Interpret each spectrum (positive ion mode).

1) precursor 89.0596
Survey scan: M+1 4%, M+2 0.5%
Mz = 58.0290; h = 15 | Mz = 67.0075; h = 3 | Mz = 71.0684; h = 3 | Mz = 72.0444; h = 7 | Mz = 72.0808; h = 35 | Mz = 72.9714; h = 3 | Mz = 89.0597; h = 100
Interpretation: Best ion formula, uncertain: C4H9O2+. Possibly formed in the source. Observed at 9.7 min.

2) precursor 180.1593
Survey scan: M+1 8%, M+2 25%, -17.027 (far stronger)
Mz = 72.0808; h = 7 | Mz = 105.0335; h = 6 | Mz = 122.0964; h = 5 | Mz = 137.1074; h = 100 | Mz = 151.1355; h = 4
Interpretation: Formula: undetermined. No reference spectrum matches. Observed at 9.7 min.

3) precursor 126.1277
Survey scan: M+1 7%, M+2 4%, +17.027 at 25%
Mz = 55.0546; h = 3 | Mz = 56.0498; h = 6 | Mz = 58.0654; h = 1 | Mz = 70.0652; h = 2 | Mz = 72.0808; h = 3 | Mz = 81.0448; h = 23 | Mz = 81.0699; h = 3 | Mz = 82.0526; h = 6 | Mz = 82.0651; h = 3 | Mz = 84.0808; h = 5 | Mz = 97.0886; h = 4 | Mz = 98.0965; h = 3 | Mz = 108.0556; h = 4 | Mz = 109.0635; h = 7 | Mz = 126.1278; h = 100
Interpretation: The ion is C8H16N+. This scan alone may not settle the call. Observed at 9.8 min.

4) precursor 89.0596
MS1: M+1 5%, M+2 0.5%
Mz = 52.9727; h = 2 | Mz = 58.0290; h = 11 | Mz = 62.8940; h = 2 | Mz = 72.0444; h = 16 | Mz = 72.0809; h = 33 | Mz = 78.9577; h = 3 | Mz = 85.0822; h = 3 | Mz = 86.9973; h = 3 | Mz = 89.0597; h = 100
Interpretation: Best ion formula, uncertain: C4H9O2+. Possibly formed in the source. Observed at 9.8 min.

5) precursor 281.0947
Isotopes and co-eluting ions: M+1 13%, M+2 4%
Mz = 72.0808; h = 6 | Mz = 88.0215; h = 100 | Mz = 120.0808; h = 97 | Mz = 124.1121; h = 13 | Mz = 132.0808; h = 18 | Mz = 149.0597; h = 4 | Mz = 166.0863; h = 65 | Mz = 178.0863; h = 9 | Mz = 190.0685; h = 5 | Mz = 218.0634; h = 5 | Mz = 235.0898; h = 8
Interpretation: Tentatively 3-phenyl-2-(1,3-thiazolidine-4-carbonylamino)propanoic acid, O=C(O)C(Cc1ccccc1)NC(=O)C1CSCN1 or a related isomer (C13H16N2O3S, [M+H]+). Likely class: Carboxylic acids and derivatives. Observed at 9.7 min.
Possible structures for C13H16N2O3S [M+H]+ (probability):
- 3-phenyl-2-(1,3-thiazolidine-4-carbonylamino)propanoic acid, O=C(O)C(Cc1ccccc1)NC(=O)C1CSCN1 0.57
- not listed 0.43
Annotated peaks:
- 72.0808 C4H10N+
- 88.0215 C3H6NS+
- 120.0808 C8H10N+
- 124.1121 C8H14N+
- 132.0808 C9H10N+
- 149.0597 C9H9O2+
- 166.0863 C9H12NO2+
- 178.0863 C10H12NO2+
- 190.0685 C11H12NS+
- 218.0634 C12H12NOS+
- 235.0898 C12H15N2OS+

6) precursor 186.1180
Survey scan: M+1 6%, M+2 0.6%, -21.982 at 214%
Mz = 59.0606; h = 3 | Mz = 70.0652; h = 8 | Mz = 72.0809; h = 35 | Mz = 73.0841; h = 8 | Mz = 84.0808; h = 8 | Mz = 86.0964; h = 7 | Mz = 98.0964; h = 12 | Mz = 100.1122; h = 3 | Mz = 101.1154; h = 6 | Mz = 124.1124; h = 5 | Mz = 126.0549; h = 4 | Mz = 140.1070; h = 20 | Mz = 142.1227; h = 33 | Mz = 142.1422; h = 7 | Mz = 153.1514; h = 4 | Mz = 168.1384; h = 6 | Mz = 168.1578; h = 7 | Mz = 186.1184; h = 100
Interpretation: Fragments with one fitting formula: 124.1124 C8H14N+. Formula: undetermined. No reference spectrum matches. Observed at 9.8 min.

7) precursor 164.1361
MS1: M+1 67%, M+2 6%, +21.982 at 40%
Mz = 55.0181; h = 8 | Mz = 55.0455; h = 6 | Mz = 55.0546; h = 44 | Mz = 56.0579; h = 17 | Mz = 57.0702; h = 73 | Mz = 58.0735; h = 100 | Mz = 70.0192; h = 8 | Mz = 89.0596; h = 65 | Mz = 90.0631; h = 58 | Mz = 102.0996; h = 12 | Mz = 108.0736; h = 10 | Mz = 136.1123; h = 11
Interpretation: Formula: undetermined. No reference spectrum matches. Observed at 9.7 min.

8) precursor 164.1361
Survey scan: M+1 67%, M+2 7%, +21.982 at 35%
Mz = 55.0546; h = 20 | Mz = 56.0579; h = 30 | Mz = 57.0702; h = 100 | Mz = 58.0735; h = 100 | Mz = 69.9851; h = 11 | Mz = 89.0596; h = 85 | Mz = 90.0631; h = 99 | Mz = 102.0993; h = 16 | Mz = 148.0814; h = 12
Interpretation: Formula: undetermined. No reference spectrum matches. Observed at 9.8 min.

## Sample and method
Organism: Mus musculus
MS platform: Thermo Exactive Plus Orbitrap
Run details: genotype: wild type; method: HILIC, positive mode; time: 9 h; treatment: cystine starvation; material: bone marrow-derived macrophages; chromatography: HILIC; XBridge BEH Amide (150 x 2.1mm, 2.5um)
Title: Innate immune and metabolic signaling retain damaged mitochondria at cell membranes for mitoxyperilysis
